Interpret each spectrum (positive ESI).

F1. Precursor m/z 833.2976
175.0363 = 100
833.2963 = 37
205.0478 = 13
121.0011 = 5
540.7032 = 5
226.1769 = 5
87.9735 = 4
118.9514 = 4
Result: C42H50NaO16+; most likely C42H50O16 as [M+Na]+. No structure assigned. This scan alone may not settle the call. RT = 252 s.
Candidates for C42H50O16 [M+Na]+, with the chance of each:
- COc1cc(C(O)C(CO)Oc2c(OC)cc(C3OCC4C(c5cc(OC)c(OC(CO)C(O)c6ccc(O)c(OC)c6)c(OC)c5)OCC34)cc2OC)ccc1O 0.16
- COc1cc(C(O)C(CO)Oc2ccc(C(O)C(CO)Oc3c(OC)cc(C4OCC5C(c6cc(OC)c(O)c(OC)c6)OCC45)cc3OC)cc2OC)ccc1O 0.04
- COc1cc(C(O)C(CO)Oc2c(OC)cc(C(O)C(CO)Oc3c(OC)cc(C4Oc5c(OC)cc(C=CCO)cc5C4CO)cc3OC)cc2OC)ccc1O 0.03
- COc1cc(C(O)C(CO)Oc2c(OC)cc(C3OCC4C(c5cc(OC)c(OC(CO)C(O)c6cccc(O)c6OC)c(OC)c5)OCC34)cc2OC)ccc1O 0.03
- not listed 0.74
Annotated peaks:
- 175.0363: C8H8NaO3+
- 205.0478: C9H10NaO4+
- 833.2963: C42H50NaO16+ (precursor)

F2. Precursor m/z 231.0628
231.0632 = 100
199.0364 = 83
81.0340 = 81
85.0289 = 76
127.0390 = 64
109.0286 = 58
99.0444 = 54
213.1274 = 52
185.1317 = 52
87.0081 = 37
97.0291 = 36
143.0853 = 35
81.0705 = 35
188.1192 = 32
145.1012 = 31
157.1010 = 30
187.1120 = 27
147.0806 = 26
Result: C11H12NaO4+; most likely C11H12O4 as [M+Na]+. No structure assigned. This scan alone may not settle the call. RT = 242 s.
Annotated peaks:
- 81.0340: C5H5O+ (C6H7NaO3 lost)
- 81.0705: C6H9+ (C5H3NaO4 lost)
- 85.0289: C4H5O2+ (C7H7NaO2 lost)
- 87.0081: C3H3O3+ (C8H9NaO lost)
- 97.0291: C5H5O2+ (C6H7NaO2 lost)
- 99.0444: C5H7O2+ (C6H5NaO2 lost)
- 109.0286: C6H5O2+ (C5H7NaO2 lost)
- 127.0390: C6H7O3+ (C5H5NaO lost)
- 147.0806: C10H11O+ (CHNaO3 lost)
- 199.0364: C10H8NaO3+ (CH4O lost)
- 231.0632: C11H12NaO4+ (precursor)

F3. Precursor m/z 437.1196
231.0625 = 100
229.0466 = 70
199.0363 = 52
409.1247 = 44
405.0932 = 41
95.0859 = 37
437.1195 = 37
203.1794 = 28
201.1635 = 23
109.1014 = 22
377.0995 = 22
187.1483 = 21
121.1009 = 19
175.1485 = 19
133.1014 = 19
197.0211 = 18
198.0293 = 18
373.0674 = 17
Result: C22H22NaO8+; most likely C22H22O8 as [M+Na]+. No structure assigned. RT = 254 s.
Annotated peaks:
- 95.0859: C7H11+
- 109.1014: C8H13+
- 121.1009: C9H13+
- 133.1014: C10H13+
- 187.1483: C14H19+
- 197.0211: C10H6NaO3+
- 198.0293: C10H7NaO3+•
- 199.0363: C10H8NaO3+
- 229.0466: C11H10NaO4+
- 231.0625: C11H12NaO4+
- 377.0995: C20H18NaO6+ (C2H4O2 lost)
- 437.1195: C22H22NaO8+ (precursor)

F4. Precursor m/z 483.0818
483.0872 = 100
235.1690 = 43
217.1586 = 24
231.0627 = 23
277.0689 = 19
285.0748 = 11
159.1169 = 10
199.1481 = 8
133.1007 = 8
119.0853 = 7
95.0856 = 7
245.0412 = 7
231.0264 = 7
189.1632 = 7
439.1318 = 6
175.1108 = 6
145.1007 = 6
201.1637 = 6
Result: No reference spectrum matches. Formula: undetermined. Small ions: 159.1169 C12H15+, 119.0853 C9H11+, 95.0856 C7H11+. RT = 252 s

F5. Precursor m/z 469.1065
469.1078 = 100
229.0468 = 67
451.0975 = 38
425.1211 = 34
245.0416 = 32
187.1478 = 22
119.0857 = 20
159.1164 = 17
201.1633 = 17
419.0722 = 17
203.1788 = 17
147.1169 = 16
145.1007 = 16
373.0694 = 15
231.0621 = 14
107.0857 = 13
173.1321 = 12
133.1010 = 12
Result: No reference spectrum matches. Formula: undetermined. Mass differences fit H2O to 451.0975. Small ions: 147.1169 C11H15+, 133.1010 C10H13+, 119.0857 C9H11+, 107.0857 C8H11+. RT = 247 s

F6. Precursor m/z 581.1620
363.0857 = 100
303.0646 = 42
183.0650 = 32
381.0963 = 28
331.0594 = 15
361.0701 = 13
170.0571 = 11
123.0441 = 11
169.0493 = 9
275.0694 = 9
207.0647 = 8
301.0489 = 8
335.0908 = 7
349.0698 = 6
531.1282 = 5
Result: Best ion formula, uncertain: C30H29O12+. RT = 261 s.
Annotated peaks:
- 123.0441: C7H7O2+
- 169.0493: C8H9O4+
- 170.0571: C8H10O4+•
- 183.0650: C9H11O4+
- 207.0647: C11H11O4+
- 303.0646: C19H11O4+
- 331.0594: C20H11O5+
- 335.0908: C20H15O5+
- 361.0701: C21H13O6+
- 363.0857: C21H15O6+
- 381.0963: C21H17O7+
- 531.1282: C29H23O10+ (CH6O2 lost)

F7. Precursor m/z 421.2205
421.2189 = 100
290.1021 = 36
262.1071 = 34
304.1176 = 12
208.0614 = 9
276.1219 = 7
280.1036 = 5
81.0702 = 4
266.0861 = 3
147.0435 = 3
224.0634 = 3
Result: Best ion formula, uncertain: C21H34NaO7+. This scan alone may not settle the call. RT = 252 s

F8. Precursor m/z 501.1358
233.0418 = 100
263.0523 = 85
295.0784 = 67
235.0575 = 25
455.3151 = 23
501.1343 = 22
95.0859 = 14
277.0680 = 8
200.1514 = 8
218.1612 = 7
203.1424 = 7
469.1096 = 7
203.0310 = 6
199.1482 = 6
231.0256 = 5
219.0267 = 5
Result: C23H26NaO11+; most likely C23H26O11 as [M+Na]+. No structure assigned. RT = 260 s.
Annotated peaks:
- 95.0859: C7H11+
- 199.1482: C15H19+
- 203.0310: C9H8NaO4+
- 203.1424: C14H19O+
- 219.0267: C9H8NaO5+
- 233.0418: C10H10NaO5+
- 235.0575: C10H12NaO5+
- 263.0523: C11H12NaO6+
- 277.0680: C12H14NaO6+
- 295.0784: C12H16NaO7+
- 469.1096: C22H22NaO10+ (CH4O lost)
- 501.1343: C23H26NaO11+ (precursor)

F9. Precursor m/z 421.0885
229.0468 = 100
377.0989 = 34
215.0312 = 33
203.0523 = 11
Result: Best ion formula, uncertain: C21H18NaO8+. This ion alone may not settle the call. RT = 246 s.
Annotated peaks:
- 215.0312: C10H8NaO4+
- 229.0468: C11H10NaO4+ (C10H8O4 lost)
- 377.0989: C20H18NaO6+ (CO2 lost)

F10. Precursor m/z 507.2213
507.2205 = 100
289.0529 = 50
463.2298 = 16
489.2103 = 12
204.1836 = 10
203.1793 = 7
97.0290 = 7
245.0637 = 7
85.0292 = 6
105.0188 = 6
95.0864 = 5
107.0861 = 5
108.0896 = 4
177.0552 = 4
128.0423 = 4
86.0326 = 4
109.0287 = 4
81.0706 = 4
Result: Best ion formula, uncertain: C24H36NaO10+. This scan alone may not settle the call. RT = 242 s.
Annotated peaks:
- 81.0706: C6H9+
- 85.0292: C4H5O2+
- 95.0864: C7H11+
- 97.0290: C5H5O2+
- 105.0188: C3H5O4+
- 107.0861: C8H11+
- 109.0287: C6H5O2+
- 177.0552: C10H9O3+
- 203.1793: C15H23+
- 245.0637: C8H14NaO7+
- 289.0529: C9H14NaO9+
- 463.2298: C23H36NaO8+ (CO2 lost)
- 489.2103: C24H34NaO9+ (H2O lost)
- 507.2205: C24H36NaO10+ (precursor)

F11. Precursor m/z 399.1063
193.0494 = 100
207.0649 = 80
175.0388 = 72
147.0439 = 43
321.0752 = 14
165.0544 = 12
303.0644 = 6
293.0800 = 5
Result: Best ion formula, uncertain: C21H19O8+. RT = 245 s.
Annotated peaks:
- 147.0439: C9H7O2+
- 165.0544: C9H9O3+
- 175.0388: C10H7O3+
- 193.0494: C10H9O4+
- 207.0649: C11H11O4+ (C10H8O4 lost)
- 321.0752: C19H13O5+ (C2H6O3 lost)

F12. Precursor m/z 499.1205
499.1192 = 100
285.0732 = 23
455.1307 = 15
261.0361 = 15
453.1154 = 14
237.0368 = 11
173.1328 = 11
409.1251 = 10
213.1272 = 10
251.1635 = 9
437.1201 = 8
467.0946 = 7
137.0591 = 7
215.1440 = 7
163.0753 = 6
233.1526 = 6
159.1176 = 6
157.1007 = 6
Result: Best ion formula, uncertain: C23H24NaO11+. RT = 242 s.
Annotated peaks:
- 137.0591: C8H9O2+
- 157.1007: C12H13+
- 159.1176: C12H15+
- 163.0753: C10H11O2+
- 173.1328: C13H17+
- 213.1272: C15H17O+
- 215.1440: C15H19O+
- 237.0368: C9H10NaO6+
- 285.0732: C14H14NaO5+
- 409.1251: C21H22NaO7+ (C2H2O4 lost)
- 437.1201: C22H22NaO8+ (CH2O3 lost)
- 453.1154: C22H22NaO9+ (CH2O2 lost)
- 455.1307: C22H24NaO9+ (CO2 lost)
- 467.0946: C22H20NaO10+ (CH4O lost)
- 499.1192: C23H24NaO11+ (precursor)

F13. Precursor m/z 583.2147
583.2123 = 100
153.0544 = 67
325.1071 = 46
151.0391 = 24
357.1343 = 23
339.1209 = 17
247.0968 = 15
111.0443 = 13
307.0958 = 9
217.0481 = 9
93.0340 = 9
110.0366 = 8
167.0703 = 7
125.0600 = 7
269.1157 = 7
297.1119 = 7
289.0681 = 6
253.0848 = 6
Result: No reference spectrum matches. Formula: undetermined. Small ions: 153.0544 C8H9O3+, 125.0600 C7H9O2+, 111.0443 C6H7O2+, 93.0340 C6H5O+. RT = 245 s

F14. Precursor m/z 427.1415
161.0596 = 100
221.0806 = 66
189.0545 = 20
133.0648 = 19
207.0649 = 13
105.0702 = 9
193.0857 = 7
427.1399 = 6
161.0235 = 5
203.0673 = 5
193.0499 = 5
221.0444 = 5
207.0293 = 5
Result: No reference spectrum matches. Formula candidates: C20H27O8S+ (score 0.49, explains 89%); C23H24ClN2O4+ (score 0.10, explains 87%). Small ions: 105.0702 C8H9+. RT = 259 s

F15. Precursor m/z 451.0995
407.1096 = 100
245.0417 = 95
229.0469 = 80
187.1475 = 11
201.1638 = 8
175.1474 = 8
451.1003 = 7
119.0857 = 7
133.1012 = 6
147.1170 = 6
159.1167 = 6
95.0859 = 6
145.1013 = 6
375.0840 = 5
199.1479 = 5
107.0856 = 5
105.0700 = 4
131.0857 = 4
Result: C22H20NaO9+; most likely C22H20O9 as [M+Na]+. No structure assigned. RT = 250 s.
Annotated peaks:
- 95.0859: C7H11+
- 105.0700: C8H9+
- 107.0856: C8H11+
- 119.0857: C9H11+
- 131.0857: C10H11+
- 133.1012: C10H13+
- 145.1013: C11H13+
- 147.1170: C11H15+
- 159.1167: C12H15+
- 229.0469: C11H10NaO4+
- 245.0417: C11H10NaO5+
- 375.0840: C20H16NaO6+ (C2H4O3 lost)
- 407.1096: C21H20NaO7+ (CO2 lost)
- 451.1003: C22H20NaO9+ (precursor)

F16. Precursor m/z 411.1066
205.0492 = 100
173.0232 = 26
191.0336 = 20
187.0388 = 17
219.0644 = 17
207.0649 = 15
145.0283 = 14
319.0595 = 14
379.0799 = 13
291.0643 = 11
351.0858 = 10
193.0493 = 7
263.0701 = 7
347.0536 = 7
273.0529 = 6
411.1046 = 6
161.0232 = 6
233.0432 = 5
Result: Best ion formula, uncertain: C22H19O8+. RT = 255 s.
Annotated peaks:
- 145.0283: C9H5O2+
- 161.0232: C9H5O3+
- 187.0388: C11H7O3+
- 191.0336: C10H7O4+
- 193.0493: C10H9O4+
- 205.0492: C11H9O4+
- 207.0649: C11H11O4+
- 219.0644: C12H11O4+ (C10H8O4 lost)
- 263.0701: C17H11O3+ (C5H8O5 lost)
- 319.0595: C19H11O5+ (C3H8O3 lost)
- 351.0858: C20H15O6+ (C2H4O2 lost)
- 411.1046: C22H19O8+ (precursor)

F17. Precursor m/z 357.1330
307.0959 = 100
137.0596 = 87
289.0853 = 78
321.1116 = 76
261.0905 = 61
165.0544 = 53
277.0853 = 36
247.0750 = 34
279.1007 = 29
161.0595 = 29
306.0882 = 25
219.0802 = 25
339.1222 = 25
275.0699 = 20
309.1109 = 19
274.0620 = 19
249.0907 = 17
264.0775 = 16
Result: Tentatively Balanophonin, COc1cc(C2Oc3c(OC)cc(C=CC=O)cc3C2CO)ccc1O or a related isomer (C20H20O6, [M+H]+). RT = 250 s.
Candidates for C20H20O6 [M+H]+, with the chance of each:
- Balanophonin, COc1cc(C2Oc3c(OC)cc(C=CC=O)cc3C2CO)ccc1O 0.39
- COc1cc2c(cc1O)-c1c(OC)cc(C=CC=O)cc1C(CO)C2O 0.04
- not listed 0.57
Annotated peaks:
- 137.0596: C8H9O2+
- 161.0595: C10H9O2+ (C10H12O4 lost)
- 165.0544: C9H9O3+ (C11H12O3 lost)
- 219.0802: C16H11O+ (C4H10O5 lost)
- 247.0750: C17H11O2+ (C3H10O4 lost)
- 249.0907: C17H13O2+ (C3H8O4 lost)
- 261.0905: C18H13O2+ (C2H8O4 lost)
- 264.0775: C17H12O3+•
- 274.0620: C18H10O3+•
- 275.0699: C18H11O3+ (C2H10O3 lost)
- 277.0853: C18H13O3+ (C2H8O3 lost)
- 289.0853: C19H13O3+ (CH8O3 lost)
- 306.0882: C19H14O4+•
- 307.0959: C19H15O4+ (CH6O2 lost)
- 321.1116: C20H17O4+ (2 H2O lost)
- 339.1222: C20H19O5+ (H2O lost)

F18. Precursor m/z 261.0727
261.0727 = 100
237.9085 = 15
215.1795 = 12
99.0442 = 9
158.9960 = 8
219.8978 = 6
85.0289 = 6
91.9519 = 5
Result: Best ion formula, uncertain: C12H14NaO5+. This scan alone may not settle the call. RT = 245 s

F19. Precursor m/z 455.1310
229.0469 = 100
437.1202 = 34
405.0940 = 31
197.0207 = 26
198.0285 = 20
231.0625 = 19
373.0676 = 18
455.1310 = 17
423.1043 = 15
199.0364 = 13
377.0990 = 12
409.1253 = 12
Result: Best ion formula, uncertain: C22H24NaO9+. RT = 257 s.
Annotated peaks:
- 197.0207: C10H6NaO3+
- 198.0285: C10H7NaO3+•
- 199.0364: C10H8NaO3+
- 229.0469: C11H10NaO4+
- 231.0625: C11H12NaO4+
- 377.0990: C20H18NaO6+ (C2H6O3 lost)
- 409.1253: C21H22NaO7+ (CH2O2 lost)
- 423.1043: C21H20NaO8+ (CH4O lost)
- 437.1202: C22H22NaO8+ (H2O lost)
- 455.1310: C22H24NaO9+ (precursor)

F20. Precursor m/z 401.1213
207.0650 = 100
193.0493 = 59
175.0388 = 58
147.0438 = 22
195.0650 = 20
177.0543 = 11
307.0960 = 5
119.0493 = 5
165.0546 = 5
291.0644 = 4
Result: C21H21O8+; most likely C21H20O8 as [M+H]+. No structure assigned. RT = 257 s.
Annotated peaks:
- 119.0493: C8H7O+
- 147.0438: C9H7O2+
- 165.0546: C9H9O3+
- 175.0388: C10H7O3+
- 177.0543: C10H9O3+
- 193.0493: C10H9O4+
- 195.0650: C10H11O4+
- 207.0650: C11H11O4+ (C10H10O4 lost)
- 307.0960: C19H15O4+ (C2H6O4 lost)

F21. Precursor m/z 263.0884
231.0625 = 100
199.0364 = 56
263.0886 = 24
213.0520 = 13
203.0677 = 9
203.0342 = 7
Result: Best ion formula, uncertain: C12H16NaO5+. This ion alone may not settle the call. RT = 252 s.
Annotated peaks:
- 203.0677: C10H12NaO3+ (C2H4O2 lost)
- 231.0625: C11H12NaO4+ (CH4O lost)
- 263.0886: C12H16NaO5+ (precursor)

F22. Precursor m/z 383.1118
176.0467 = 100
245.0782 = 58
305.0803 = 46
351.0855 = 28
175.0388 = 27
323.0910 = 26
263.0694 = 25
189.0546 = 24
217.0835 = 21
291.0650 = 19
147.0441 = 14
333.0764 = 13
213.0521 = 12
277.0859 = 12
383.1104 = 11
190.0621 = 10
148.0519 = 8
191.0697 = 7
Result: The ion is C21H19O7+. This scan alone may not settle the call. RT = 257 s.
Annotated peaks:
- 147.0441: C9H7O2+
- 175.0388: C10H7O3+
- 176.0467: C10H8O3+•
- 189.0546: C11H9O3+ (C10H10O4 lost)
- 191.0697: C11H11O3+ (C10H8O4 lost)
- 277.0859: C18H13O3+ (C3H6O4 lost)
- 291.0650: C18H11O4+ (C3H8O3 lost)
- 305.0803: C19H13O4+ (C2H6O3 lost)
- 323.0910: C19H15O5+ (C2H4O2 lost)
- 333.0764: C20H13O5+ (CH6O2 lost)
- 383.1104: C21H19O7+ (precursor)

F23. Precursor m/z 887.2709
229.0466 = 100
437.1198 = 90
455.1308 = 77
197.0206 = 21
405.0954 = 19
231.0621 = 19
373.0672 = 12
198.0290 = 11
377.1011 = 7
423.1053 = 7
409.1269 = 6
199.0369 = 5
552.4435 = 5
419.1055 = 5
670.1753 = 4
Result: Best ion formula, uncertain: C44H48NaO18+. RT = 259 s.
Annotated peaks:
- 197.0206: C10H6NaO3+
- 198.0290: C10H7NaO3+•
- 199.0369: C10H8NaO3+
- 229.0466: C11H10NaO4+
- 231.0621: C11H12NaO4+
- 405.0954: C21H18NaO7+
- 409.1269: C21H22NaO7+
- 419.1055: C29H16NaO2+
- 423.1053: C21H20NaO8+
- 437.1198: C22H22NaO8+
- 455.1308: C22H24NaO9+

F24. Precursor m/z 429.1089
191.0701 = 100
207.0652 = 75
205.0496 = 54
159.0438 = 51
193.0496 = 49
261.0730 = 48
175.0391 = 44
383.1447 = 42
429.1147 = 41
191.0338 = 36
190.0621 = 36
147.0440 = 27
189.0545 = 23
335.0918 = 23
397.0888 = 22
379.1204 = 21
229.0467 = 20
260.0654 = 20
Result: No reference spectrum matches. Formula candidates: C19H22N2NaO6S+ (score 0.31, explains 87%). RT = 249 s

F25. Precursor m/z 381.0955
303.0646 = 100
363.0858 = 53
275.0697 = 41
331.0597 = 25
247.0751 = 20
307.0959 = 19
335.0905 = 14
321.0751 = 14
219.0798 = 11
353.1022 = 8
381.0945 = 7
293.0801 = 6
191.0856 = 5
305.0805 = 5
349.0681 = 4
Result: Best ion formula, uncertain: C21H17O7+. RT = 262 s.
Annotated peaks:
- 191.0856: C15H11+ (C6H6O7 lost)
- 219.0798: C16H11O+ (C5H6O6 lost)
- 247.0751: C17H11O2+ (C4H6O5 lost)
- 275.0697: C18H11O3+ (C3H6O4 lost)
- 293.0801: C18H13O4+ (C3H4O3 lost)
- 303.0646: C19H11O4+ (C2H6O3 lost)
- 305.0805: C19H13O4+ (C2H4O3 lost)
- 307.0959: C19H15O4+ (C2H2O3 lost)
- 321.0751: C19H13O5+ (C2H4O2 lost)
- 331.0597: C20H11O5+ (CH6O2 lost)
- 353.1022: C20H17O6+ (CO lost)
- 363.0858: C21H15O6+ (H2O lost)
- 381.0945: C21H17O7+ (precursor)

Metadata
Species: Stachytarpheta cayennensis
Instrument: Q Exactive
Method: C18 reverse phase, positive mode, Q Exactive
Extract: methanol-water (4:1)
Latitude and longitude as deposited: 21.62 N, 158.01 W
Material: plant
Title: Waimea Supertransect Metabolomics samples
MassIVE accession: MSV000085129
